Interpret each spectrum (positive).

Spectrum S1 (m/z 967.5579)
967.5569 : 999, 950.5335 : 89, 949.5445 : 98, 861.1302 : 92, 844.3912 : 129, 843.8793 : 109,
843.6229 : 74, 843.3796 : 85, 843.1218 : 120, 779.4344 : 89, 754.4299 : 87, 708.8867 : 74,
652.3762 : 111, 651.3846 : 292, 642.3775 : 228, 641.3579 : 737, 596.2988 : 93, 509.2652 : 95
Mass differences fit NH3 to 950.5335, H2O to 949.5445. Observed at 3.9 min.

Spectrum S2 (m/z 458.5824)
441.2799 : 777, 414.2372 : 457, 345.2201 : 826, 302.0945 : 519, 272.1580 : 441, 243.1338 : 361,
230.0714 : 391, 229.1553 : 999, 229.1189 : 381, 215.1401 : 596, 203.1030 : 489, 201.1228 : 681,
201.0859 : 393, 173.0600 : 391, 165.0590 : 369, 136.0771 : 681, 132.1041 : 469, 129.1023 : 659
Small ions: 129.1023 C6H13N2O+. Observed at 3.0 min.

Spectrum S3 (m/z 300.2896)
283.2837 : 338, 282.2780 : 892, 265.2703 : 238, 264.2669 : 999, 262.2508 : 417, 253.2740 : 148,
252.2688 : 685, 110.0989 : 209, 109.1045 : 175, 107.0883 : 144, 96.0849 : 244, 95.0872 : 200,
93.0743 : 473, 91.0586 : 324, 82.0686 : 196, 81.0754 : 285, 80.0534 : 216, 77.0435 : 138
A weak lead: SPB 18:1;O2, C18H37NO2, [M+H]+. Much of the strong signal is not assigned to this ion. Observed at 6.6 min.

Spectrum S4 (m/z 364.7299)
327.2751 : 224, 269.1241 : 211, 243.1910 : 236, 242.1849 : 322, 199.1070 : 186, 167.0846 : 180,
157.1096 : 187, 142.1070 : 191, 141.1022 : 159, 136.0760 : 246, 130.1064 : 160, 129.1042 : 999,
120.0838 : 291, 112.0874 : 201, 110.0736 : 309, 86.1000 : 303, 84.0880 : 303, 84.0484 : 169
Small ions: 141.1022 C7H13N2O+, 136.0760 C8H10NO+. Often a marker: 136.0760 (tyrosine immonium); isomers are possible. Observed at 3.1 min.

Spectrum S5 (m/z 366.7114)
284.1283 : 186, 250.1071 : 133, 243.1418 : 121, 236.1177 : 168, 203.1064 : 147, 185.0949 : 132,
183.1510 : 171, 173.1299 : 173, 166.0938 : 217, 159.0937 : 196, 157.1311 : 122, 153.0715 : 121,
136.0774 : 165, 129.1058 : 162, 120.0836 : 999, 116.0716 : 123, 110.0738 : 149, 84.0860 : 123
Not annotated. Observed at 3.3 min.

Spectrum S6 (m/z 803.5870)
621.9960 : 48, 606.5460 : 74 [C38H72NO4+], 603.5184 : 58, 506.3607 : 78 [C26H53NO6P+], 504.3120 : 130, 502.2878 : 106,
365.3057 : 64, 364.2880 : 164, 363.2878 : 999 [C23H39O3+], 362.1838 : 57, 361.2711 : 237 [C23H37O3+], 300.2928 : 94,
283.2834 : 51, 282.2761 : 306, 185.0765 : 57, 184.0747 : 620 [C12H10NO+], 171.1903 : 57, 125.0986 : 58
Tentative composition C43H84N2O9P+. Observed at 6.6 min.

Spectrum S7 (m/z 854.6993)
854.6971 : 123 [C50H97NO7P+ (precursor)], 852.6738 : 41, 852.5431 : 46, 185.0763 : 102, 184.0748 : 999 [C12H10NO+]
Probably PC O-42:3, C50H96NO7P, as [M+H]+. A better scan would help confirm this. Observed at 11.0 min.

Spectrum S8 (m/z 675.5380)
673.4977 : 59, 615.5671 : 67, 536.4046 : 47 [C28H59NO6P+], 533.4775 : 47, 487.4428 : 46, 311.2985 : 69,
285.2401 : 48 [C17H33O3+], 284.2906 : 64, 255.1250 : 54, 212.2183 : 56, 184.0746 : 999 [C12H10NO+], 166.0638 : 107 [C12H8N+],
157.1021 : 52, 137.0608 : 57
A weak lead: SM 32:1;O2, C37H75N2O6P, [M+H]+. Observed at 12.3 min.

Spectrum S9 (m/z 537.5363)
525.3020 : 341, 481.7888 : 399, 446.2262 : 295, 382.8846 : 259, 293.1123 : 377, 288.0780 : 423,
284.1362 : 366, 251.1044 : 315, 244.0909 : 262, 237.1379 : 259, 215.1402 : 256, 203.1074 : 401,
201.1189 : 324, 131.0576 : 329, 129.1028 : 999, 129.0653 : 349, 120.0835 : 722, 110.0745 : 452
Small ions: 129.1028 C6H13N2O+, 129.0653 C5H9N2O2+. Observed at 3.4 min.

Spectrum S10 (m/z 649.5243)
647.4432 : 51, 588.4174 : 75, 574.4316 : 51, 532.2399 : 54, 510.5191 : 41, 509.5169 : 127,
508.5102 : 140 [C33H66NO2+], 465.3460 : 43 [C23H50N2O5P+], 324.2609 : 49, 323.9456 : 47, 279.1211 : 59, 264.2754 : 54,
185.0763 : 47, 184.0734 : 999 [C5H15NO4P+], 125.0000 : 46 [C2H6O4P+], 119.0889 : 49, 111.1196 : 71, 104.1104 : 80
Tentative composition C35H74N2O6P+. Observed at 9.2 min.

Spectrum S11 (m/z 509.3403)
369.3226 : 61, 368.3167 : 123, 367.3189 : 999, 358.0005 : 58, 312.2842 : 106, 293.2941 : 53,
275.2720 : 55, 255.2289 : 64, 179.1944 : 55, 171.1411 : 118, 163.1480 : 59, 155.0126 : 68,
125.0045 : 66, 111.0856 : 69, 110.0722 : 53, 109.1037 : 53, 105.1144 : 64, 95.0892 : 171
Small ions: 163.1480 C12H19+. Observed at 7.4 min.

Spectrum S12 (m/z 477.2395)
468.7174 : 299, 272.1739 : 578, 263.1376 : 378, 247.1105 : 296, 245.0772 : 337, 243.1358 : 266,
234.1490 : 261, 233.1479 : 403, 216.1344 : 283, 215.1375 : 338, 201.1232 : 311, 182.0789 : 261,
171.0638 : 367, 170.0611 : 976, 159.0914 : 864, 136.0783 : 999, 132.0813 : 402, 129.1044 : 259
Small ions: 159.0914 C10H11N2+, 132.0813 C9H10N+. Often a marker: 159.0914 (tryptophan immonium); isomers are possible. Observed at 3.2 min.

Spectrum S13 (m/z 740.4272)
740.4283 : 214 [C33H58N9O10+ (precursor)], 595.3630 : 77, 594.3589 : 241, 584.3367 : 104, 481.2802 : 57 [C26H41O8+], 472.2559 : 223,
471.2543 : 999, 464.2518 : 52 [C22H34N5O6+], 454.2213 : 71, 443.2505 : 64, 438.2682 : 58, 326.1871 : 131,
325.1869 : 219, 312.1576 : 52, 260.1585 : 102, 212.1040 : 267, 147.0779 : 95, 141.1016 : 55 [C7H13N2O+]
Ion C33H58N9O10+, likely [M+H]+ of C33H57N9O10; structure open. Observed at 3.6 min.

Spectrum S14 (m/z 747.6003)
707.4962 : 55, 704.4730 : 54, 703.4660 : 110, 606.5577 : 44, 605.5518 : 172, 604.5372 : 52,
603.5307 : 91, 390.2753 : 55 [C20H41NO4P+], 361.2708 : 154, 185.0785 : 58, 184.0753 : 999 [C12H10NO+]
A weak lead: SM 36:1;O3, C41H83N2O7P, [M+H]+. A better scan would help confirm this. Observed at 12.5 min.

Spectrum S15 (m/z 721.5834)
681.4840 : 72, 664.4614 : 48, 364.2671 : 43, 361.2738 : 337, 279.2721 : 55, 185.0783 : 89,
184.0746 : 999 [C12H10NO+], 175.1498 : 41, 164.0084 : 57, 121.0997 : 56, 120.9677 : 90 [C2H2O4P+]
Tentative composition C39H82N2O7P+. Observed at 12.7 min.

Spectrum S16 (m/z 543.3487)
543.3463 : 325 [C25H47N6O7+ (precursor)], 534.8673 : 88, 457.2279 : 114, 362.2711 : 128, 361.2723 : 990, 357.2104 : 142,
337.2741 : 281 [C21H37O3+], 323.1829 : 107, 288.2859 : 104, 207.9969 : 999, 203.1749 : 116 [C10H23N2O2+], 191.1256 : 86,
184.1036 : 92, 184.0755 : 266 [C12H10NO+], 166.0617 : 99, 98.0699 : 93, 95.0863 : 103, 91.0616 : 94
Tentative composition C25H47N6O7+. This spectrum alone may not be enough to confirm it. Observed at 6.3 min.

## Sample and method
Organism: Homo sapiens
Acquired on: maXis
Study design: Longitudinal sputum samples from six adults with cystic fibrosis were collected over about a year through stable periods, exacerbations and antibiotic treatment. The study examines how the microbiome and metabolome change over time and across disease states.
Clinical group: cystic fibrosis
Extract: ethyl acetate and methanol
Method: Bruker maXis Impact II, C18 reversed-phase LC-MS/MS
Material: sputum
Project: Longitudinal CF Sputum Samples
Repository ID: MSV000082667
